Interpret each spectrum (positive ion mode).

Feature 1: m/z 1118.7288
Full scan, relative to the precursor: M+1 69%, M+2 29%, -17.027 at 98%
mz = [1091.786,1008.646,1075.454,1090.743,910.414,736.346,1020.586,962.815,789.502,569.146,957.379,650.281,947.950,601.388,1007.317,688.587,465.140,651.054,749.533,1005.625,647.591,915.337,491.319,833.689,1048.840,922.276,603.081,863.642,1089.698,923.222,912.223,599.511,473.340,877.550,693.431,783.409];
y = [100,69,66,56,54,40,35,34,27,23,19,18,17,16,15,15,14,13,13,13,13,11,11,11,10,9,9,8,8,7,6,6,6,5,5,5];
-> Tentative composition C60H96N9O11+. Another ion of the same compound would help confirm this. Much of the strong signal is not assigned to this ion. Elutes at 2840 s. Energy setting: 35.

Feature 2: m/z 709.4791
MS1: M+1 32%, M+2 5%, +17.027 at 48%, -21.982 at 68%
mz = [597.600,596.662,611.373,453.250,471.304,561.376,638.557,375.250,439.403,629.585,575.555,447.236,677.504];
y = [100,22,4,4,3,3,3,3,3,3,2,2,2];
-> Tentative composition C40H70O8P+. A better scan would help confirm this. Much of the strong signal is not assigned to this ion. Elutes at 2846 s. Energy setting: 35.

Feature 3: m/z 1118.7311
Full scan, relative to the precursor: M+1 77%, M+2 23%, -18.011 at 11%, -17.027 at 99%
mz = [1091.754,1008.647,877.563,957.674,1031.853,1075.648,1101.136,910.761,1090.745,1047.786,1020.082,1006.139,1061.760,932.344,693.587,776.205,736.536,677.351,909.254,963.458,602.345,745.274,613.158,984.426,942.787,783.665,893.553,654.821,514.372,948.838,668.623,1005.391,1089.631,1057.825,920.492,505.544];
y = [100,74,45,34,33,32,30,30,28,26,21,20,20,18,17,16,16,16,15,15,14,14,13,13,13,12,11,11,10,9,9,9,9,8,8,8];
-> Tentative composition C60H96N9O11+. Another ion of the same compound would help confirm this. Much of the strong signal is not assigned to this ion. Elutes at 2856 s. Energy setting: 35.

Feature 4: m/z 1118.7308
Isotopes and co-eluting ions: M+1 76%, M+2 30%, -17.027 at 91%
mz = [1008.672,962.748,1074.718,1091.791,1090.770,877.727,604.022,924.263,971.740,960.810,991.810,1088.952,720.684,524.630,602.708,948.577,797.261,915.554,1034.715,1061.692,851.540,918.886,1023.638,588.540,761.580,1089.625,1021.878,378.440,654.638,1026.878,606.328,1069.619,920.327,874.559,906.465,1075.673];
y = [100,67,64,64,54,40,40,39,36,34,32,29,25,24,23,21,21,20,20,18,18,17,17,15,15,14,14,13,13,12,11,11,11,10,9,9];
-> Tentative composition C60H96N9O11+. Another ion of the same compound would help confirm this. Much of the strong signal is not assigned to this ion. Elutes at 2848 s. Energy setting: 35.

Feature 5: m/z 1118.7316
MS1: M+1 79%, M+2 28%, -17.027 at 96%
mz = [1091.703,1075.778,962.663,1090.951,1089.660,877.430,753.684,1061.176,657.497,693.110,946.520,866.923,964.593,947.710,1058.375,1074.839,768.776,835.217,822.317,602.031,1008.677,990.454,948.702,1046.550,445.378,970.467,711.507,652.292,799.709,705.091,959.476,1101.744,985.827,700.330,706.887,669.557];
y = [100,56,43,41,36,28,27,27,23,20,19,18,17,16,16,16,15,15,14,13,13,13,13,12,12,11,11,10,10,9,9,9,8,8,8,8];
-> Tentative composition C60H96N9O11+. Another ion of the same compound would help confirm this. Elutes at 2852 s. Energy setting: 35.

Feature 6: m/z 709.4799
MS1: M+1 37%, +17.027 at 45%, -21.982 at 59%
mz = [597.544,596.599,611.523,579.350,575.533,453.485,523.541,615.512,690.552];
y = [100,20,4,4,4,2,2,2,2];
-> Tentative composition C40H70O8P+. A better scan would help confirm this. Much of the strong signal is not assigned to this ion. Elutes at 2838 s. Energy setting: 35.

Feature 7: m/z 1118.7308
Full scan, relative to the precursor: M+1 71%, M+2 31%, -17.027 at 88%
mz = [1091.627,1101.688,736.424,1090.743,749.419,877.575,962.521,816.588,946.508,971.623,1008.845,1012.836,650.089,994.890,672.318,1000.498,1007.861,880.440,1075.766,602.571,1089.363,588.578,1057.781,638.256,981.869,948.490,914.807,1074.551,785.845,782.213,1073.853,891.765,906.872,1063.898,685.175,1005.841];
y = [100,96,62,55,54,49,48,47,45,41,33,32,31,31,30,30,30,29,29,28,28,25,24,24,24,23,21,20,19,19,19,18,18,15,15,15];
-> Tentative composition C60H96N9O11+. Another ion of the same compound would help confirm this. Much of the strong signal is not assigned to this ion. Elutes at 2850 s. Energy setting: 35.

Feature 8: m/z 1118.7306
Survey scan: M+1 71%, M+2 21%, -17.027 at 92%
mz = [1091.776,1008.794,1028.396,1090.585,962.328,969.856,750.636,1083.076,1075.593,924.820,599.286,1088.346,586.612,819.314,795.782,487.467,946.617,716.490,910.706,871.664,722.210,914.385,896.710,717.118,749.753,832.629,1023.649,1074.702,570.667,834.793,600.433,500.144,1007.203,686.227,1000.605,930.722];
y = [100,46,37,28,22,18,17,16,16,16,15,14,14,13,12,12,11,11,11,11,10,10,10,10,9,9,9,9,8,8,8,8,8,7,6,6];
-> Tentative composition C60H96N9O11+. Another ion of the same compound would help confirm this. Much of the strong signal is not assigned to this ion. Elutes at 2846 s. Energy setting: 35.

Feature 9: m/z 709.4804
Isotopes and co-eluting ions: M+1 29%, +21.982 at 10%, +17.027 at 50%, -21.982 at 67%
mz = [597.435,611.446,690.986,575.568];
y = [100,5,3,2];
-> Tentative composition C40H70O8P+. A better scan would help confirm this. Elutes at 2844 s. Energy setting: 35.

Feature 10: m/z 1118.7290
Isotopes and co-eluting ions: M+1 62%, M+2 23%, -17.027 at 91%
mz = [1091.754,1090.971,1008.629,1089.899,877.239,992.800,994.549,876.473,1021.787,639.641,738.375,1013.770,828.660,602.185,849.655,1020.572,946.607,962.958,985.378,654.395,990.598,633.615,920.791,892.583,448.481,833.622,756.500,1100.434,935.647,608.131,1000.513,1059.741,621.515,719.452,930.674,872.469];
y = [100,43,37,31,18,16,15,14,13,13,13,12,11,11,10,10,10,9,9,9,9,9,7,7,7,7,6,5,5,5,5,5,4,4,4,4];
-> Tentative composition C60H96N9O11+. Another ion of the same compound would help confirm this. Much of the strong signal is not assigned to this ion. Elutes at 2844 s. Energy setting: 35.

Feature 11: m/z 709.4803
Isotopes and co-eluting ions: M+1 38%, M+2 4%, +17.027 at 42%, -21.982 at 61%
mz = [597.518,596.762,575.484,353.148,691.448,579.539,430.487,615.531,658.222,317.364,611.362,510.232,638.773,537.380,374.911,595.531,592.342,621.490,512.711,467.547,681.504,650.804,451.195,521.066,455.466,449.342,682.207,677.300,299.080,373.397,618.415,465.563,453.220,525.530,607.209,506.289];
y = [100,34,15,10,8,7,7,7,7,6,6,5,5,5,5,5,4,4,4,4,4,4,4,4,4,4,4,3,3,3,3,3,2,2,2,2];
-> Tentative composition C40H70O8P+. A better scan would help confirm this. Much of the strong signal is not assigned to this ion. Elutes at 2842 s. Energy setting: 35.

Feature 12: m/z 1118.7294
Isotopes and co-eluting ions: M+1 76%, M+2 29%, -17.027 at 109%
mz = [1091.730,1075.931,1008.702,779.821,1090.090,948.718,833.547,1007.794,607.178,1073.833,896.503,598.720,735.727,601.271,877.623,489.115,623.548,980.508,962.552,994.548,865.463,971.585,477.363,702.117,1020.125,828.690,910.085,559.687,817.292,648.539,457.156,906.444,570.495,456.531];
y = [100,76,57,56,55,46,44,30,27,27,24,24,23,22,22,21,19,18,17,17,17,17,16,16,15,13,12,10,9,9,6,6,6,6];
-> Tentative composition C60H96N9O11+. Another ion of the same compound would help confirm this. Much of the strong signal is not assigned to this ion. Elutes at 2838 s. Energy setting: 35.

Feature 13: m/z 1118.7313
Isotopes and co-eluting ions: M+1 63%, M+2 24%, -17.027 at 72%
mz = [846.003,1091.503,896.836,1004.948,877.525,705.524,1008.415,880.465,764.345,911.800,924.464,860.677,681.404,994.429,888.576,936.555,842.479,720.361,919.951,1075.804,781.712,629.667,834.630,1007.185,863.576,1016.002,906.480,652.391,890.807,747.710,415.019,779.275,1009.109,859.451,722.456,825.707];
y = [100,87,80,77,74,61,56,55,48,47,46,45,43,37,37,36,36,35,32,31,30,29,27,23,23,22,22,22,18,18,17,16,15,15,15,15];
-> Tentative composition C60H96N9O11+. Another ion of the same compound would help confirm this. Elutes at 2842 s. Energy setting: 35.

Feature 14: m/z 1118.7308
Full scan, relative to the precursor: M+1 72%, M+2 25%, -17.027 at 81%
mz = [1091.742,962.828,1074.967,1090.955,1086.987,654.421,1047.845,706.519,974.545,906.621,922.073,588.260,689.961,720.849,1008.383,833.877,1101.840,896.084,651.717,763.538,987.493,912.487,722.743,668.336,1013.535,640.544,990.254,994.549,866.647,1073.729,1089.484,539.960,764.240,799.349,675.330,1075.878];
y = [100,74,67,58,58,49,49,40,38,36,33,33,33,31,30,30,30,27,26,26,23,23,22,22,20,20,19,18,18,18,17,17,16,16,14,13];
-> Tentative composition C60H96N9O11+. Another ion of the same compound would help confirm this. Much of the strong signal is not assigned to this ion. Elutes at 2854 s. Energy setting: 35.

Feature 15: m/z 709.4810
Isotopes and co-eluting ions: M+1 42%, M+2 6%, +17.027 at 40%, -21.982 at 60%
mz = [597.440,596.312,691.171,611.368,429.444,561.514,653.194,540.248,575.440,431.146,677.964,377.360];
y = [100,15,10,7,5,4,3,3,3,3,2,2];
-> Tentative composition C40H70O8P+. A better scan would help confirm this. Confidence 0.70. Elutes at 2848 s. Energy setting: 35.
Possible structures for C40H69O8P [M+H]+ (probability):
- 0.11 CCC=CCC=CCC=CCC=CCCCCCCCCC(=O)OC(COC(=O)CCCCCCCC=CCCCC)COP(=O)(O)OC
- 0.06 CCC=CCC=CCC=CCCCCCCCCCC(=O)OC(COC(=O)CCCCCCCC=CCC=CCCC)COP(=O)(O)OC
- 0.05 CCC=CCC=CCC=CCCCCCC(=O)OC(COC(=O)CCCCCCCCCC=CCC=CCCCCC)COP(=O)(O)OC
- 0.05 CCC=CCC=CCC=CCCCCCCCC(=O)OC(COC(=O)CCCCCCCC=CCC=CCCCCC)COP(=O)(O)OC
- 0.04 CCC=CCC=CCC=CCC=CCCCCCCC(=O)OC(COC(=O)CCCCCCCC=CCCCCCC)COP(=O)(O)OC
- 0.69 something else
Annotated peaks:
- 611.368: C33H56O8P+ (loss of C7H14)
- 429.444: C31H57+

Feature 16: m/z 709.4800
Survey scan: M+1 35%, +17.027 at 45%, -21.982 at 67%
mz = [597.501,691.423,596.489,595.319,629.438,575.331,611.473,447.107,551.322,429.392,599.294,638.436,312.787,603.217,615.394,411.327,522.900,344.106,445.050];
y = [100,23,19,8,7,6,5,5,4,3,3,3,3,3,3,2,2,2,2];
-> Tentative composition C40H70O8P+. A better scan would help confirm this. Elutes at 2840 s. Energy setting: 35.

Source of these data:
Species named by the depositors: Brassica oleracea var. capitata
Instrument: LTQ-FT (Thermo Fisher Scientific)
This injection: organism: Brassica oleracea var. capitata; tissue: leaf; cultivar: K7-705
Project: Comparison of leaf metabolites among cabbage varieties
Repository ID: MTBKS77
